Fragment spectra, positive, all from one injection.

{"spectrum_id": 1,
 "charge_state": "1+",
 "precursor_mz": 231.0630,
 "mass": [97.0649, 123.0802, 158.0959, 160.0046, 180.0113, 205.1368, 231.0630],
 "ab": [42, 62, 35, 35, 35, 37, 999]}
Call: Composition C11H12NaO4+; not identified further. Another ion of the same compound would help confirm this. Eluted at 2.3 min.

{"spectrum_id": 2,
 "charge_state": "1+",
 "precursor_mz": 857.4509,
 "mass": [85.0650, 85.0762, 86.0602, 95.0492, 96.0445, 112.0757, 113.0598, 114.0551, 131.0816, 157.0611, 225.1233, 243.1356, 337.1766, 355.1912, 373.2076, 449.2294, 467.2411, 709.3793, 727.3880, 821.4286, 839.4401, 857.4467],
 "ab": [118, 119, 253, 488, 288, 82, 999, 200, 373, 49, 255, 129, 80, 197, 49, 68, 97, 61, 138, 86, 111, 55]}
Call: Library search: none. No confident formula. Neutral losses: H2O to 839.4401. Fragments with one fitting formula: 131.0816 C5H11N2O2+, 114.0551 C5H8NO2+, 113.0598 C6H9O2+, 112.0757 C6H10NO+, 96.0445 C5H6NO+, 95.0492 C6H7O+, 86.0602 C4H8NO+, 85.0762 C4H9N2+, 85.0650 C5H9O+. Eluted at 2.4 min.

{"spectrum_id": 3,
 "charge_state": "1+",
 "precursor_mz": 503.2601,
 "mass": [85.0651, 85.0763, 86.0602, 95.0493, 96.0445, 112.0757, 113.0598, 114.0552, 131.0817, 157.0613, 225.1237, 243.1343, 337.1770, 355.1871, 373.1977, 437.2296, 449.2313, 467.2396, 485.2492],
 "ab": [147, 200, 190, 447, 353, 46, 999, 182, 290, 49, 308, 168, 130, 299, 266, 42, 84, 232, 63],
 "ann": ["C5H9O+", "C4H9N2+", "C4H8NO+", "C6H7O+", "C5H6NO+", "C6H10NO+", "C6H9O2+", "C5H8NO2+", "C5H11N2O2+", "C6H9N2O3+", "C11H17N2O3+", "C11H19N2O4+", "C17H25N2O5+", "C17H27N2O6+", "C17H29N2O7+", "C22H33N2O7+", "", "C23H35N2O8+", "C23H37N2O9+"]}
Call: Best ion formula, uncertain: C23H39N2O10+. Eluted at 2.4 min.

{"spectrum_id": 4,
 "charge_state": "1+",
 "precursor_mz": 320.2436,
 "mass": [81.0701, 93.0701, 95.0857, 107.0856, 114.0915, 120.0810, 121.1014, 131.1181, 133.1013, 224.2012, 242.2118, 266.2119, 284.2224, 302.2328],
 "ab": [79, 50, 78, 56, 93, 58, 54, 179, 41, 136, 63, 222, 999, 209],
 "ann": ["C6H9+", "C7H9+", "C7H11+", "C8H11+", "C6H12NO+", "C8H10N+", "C9H13+", "", "C10H13+", "C14H26NO+", "C14H28NO2+", "C16H28NO2+", "C16H30NO3+", "C16H32NO4+"]}
Call: A weak lead: Cer 16:0;O4, C16H33NO5, [M+H]+. Eluted at 2.4 min.

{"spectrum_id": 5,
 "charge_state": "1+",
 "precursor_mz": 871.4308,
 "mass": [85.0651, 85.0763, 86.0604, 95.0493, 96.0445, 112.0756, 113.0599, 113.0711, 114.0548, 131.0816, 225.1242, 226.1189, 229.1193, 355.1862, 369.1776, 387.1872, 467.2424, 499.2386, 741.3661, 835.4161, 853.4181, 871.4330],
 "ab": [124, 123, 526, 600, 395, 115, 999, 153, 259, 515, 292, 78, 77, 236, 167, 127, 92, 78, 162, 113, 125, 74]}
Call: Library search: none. No confident formula. Neutral losses: H2O to 853.4181. Fragments with one fitting formula: 131.0816 C5H11N2O2+, 114.0548 C5H8NO2+, 113.0711 C5H9N2O+, 113.0599 C6H9O2+, 112.0756 C6H10NO+, 96.0445 C5H6NO+, 95.0493 C6H7O+, 86.0604 C4H8NO+, 85.0763 C4H9N2+, 85.0651 C5H9O+. Eluted at 2.4 min.

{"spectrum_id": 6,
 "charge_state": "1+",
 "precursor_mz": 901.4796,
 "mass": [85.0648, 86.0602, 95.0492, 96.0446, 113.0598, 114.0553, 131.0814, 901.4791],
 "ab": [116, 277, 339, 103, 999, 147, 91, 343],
 "ann": ["C5H9O+", "", "C6H7O+", "", "C6H9O2+", "", "", "precursor"]}
Call: Best ion formula, uncertain: C45H73O18+. Eluted at 2.4 min.

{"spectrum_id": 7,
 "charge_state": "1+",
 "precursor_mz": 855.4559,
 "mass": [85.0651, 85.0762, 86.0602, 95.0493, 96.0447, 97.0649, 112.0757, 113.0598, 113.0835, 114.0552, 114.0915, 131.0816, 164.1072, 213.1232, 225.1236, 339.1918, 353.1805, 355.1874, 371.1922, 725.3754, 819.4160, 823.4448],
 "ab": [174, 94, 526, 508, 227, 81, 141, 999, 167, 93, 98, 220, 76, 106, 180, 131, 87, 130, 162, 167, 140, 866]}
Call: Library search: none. No confident formula. Fragments with one fitting formula: 164.1072 C10H14NO+, 131.0816 C5H11N2O2+, 114.0915 C6H12NO+, 114.0552 C5H8NO2+, 113.0598 C6H9O2+, 112.0757 C6H10NO+, 97.0649 C6H9O+, 96.0447 C5H6NO+, 95.0493 C6H7O+, 86.0602 C4H8NO+, 85.0762 C4H9N2+, 85.0651 C5H9O+. Eluted at 2.5 min.

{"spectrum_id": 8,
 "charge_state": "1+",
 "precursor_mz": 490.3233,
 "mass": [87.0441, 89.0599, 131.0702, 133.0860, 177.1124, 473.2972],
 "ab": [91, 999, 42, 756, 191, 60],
 "ann": ["C4H7O2+", "C4H9O2+", "C6H11O3+", "C6H13O3+", "C8H17O4+", "C21H45O11+"]}
Call: [M+NH4]+ of C21H44O11, probably COCCOCCOCCOCCOCCOCCOCCOCCOCCOCCO. Likely class: Organooxygen compounds. Eluted at 2.5 min.
Ranked candidates for C21H44O11 [M+NH4]+: 0.71 COCCOCCOCCOCCOCCOCCOCCOCCOCCOCCO | 0.29 not listed

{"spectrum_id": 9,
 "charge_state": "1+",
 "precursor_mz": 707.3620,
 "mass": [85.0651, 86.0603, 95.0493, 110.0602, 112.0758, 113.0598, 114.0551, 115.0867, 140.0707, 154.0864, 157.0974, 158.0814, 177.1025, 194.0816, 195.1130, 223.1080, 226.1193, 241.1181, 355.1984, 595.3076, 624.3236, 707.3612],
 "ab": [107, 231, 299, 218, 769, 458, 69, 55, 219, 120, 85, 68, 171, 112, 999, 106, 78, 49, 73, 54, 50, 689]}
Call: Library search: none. Ranked ion formulas (unconfirmed): C32H55N2O15+ (score 0.31, explains 97%). Fragments with one fitting formula: 158.0814 C7H12NO3+, 157.0974 C7H13N2O2+, 154.0864 C8H12NO2+, 140.0707 C7H10NO2+, 115.0867 C5H11N2O+, 114.0551 C5H8NO2+, 113.0598 C6H9O2+, 112.0758 C6H10NO+, 110.0602 C6H8NO+, 95.0493 C6H7O+, 86.0603 C4H8NO+, 85.0651 C5H9O+. Eluted at 2.5 min.

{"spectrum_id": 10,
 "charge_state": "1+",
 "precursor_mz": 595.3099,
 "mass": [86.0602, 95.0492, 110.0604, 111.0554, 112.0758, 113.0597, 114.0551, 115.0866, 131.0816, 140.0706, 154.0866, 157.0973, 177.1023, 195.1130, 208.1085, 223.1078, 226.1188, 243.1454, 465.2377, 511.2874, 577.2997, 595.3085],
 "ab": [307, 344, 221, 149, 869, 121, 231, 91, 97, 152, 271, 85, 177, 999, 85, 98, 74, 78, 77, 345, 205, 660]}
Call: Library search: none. Ranked ion formulas (unconfirmed): C27H43N6O9+ (score 0.15, explains 100%). Neutral losses: H2O to 577.2997. Fragments with one fitting formula: 157.0973 C7H13N2O2+, 154.0866 C8H12NO2+, 140.0706 C7H10NO2+, 131.0816 C5H11N2O2+, 115.0866 C5H11N2O+, 114.0551 C5H8NO2+, 113.0597 C6H9O2+, 112.0758 C6H10NO+, 111.0554 C5H7N2O+, 110.0604 C6H8NO+, 95.0492 C6H7O+, 86.0602 C4H8NO+. Eluted at 2.5 min.

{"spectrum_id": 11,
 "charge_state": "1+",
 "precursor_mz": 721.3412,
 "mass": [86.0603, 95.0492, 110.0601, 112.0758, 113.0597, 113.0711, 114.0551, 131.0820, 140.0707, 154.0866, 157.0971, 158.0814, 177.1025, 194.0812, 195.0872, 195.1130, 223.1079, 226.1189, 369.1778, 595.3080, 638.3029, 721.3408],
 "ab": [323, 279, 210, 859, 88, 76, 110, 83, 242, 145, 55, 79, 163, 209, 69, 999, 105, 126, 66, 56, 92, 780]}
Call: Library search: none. Ranked ion formulas (unconfirmed): C32H53N2O16+ (score 0.17, explains 96%). Fragments with one fitting formula: 158.0814 C7H12NO3+, 157.0971 C7H13N2O2+, 154.0866 C8H12NO2+, 140.0707 C7H10NO2+, 131.0820 C5H11N2O2+, 114.0551 C5H8NO2+, 113.0711 C5H9N2O+, 113.0597 C6H9O2+, 112.0758 C6H10NO+, 110.0601 C6H8NO+, 95.0492 C6H7O+, 86.0603 C4H8NO+. Eluted at 2.5 min.

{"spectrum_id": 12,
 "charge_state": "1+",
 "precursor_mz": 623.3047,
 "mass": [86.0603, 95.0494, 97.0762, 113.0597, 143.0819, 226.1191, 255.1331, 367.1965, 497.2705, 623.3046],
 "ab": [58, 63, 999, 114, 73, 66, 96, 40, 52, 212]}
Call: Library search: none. No confident formula. Fragments with one fitting formula: 143.0819 C6H11N2O2+, 113.0597 C6H9O2+, 97.0762 C5H9N2+, 95.0494 C6H7O+, 86.0603 C4H8NO+. Eluted at 2.5 min.

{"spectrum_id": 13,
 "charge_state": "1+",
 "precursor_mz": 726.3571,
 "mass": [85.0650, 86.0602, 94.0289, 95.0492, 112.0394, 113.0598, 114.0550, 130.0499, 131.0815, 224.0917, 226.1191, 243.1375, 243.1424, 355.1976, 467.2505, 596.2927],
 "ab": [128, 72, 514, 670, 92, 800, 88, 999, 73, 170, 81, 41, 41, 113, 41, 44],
 "ann": ["C5H9O+", "C4H8NO+", "C5H4NO+", "C6H7O+", "C5H6NO2+", "C6H9O2+", "C5H8NO2+", "C5H8NO3+", "C5H11N2O2+", "C11H14NO4+", "C10H16N3O3+", "C16H19O2+", "", "", "", "C27H42N5O10+"]}
Call: Best ion formula, uncertain: C33H52N5O13+. Eluted at 2.5 min.

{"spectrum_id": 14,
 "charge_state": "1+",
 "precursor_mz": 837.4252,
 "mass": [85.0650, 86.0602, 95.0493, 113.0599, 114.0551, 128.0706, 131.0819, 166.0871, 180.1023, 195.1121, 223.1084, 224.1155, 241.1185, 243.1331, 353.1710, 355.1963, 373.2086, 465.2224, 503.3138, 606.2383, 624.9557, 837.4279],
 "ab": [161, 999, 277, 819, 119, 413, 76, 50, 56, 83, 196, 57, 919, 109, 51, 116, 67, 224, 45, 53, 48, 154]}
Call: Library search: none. No confident formula. Fragments with one fitting formula: 131.0819 C5H11N2O2+, 128.0706 C6H10NO2+, 114.0551 C5H8NO2+, 113.0599 C6H9O2+, 95.0493 C6H7O+, 86.0602 C4H8NO+, 85.0650 C5H9O+. Eluted at 2.5 min.

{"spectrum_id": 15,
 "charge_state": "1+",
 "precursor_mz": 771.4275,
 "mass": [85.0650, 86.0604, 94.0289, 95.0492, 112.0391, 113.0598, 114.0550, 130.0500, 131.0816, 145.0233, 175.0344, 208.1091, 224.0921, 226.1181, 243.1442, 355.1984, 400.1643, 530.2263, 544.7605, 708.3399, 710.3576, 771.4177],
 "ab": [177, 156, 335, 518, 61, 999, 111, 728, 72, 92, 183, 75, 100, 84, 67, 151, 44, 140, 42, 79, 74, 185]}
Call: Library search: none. No confident formula. Fragments with one fitting formula: 131.0816 C5H11N2O2+, 130.0500 C5H8NO3+, 114.0550 C5H8NO2+, 113.0598 C6H9O2+, 112.0391 C5H6NO2+, 95.0492 C6H7O+, 94.0289 C5H4NO+, 86.0604 C4H8NO+, 85.0650 C5H9O+. Eluted at 2.5 min.

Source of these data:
Organism: Eutypa lata
MS platform: Q Exactive
Preparation in this study: Fungal culture extracts analysed by LC-MS on a Q Exactive.
Sample: extract: culture extract
Project: Fungal siderophores with iron-addition
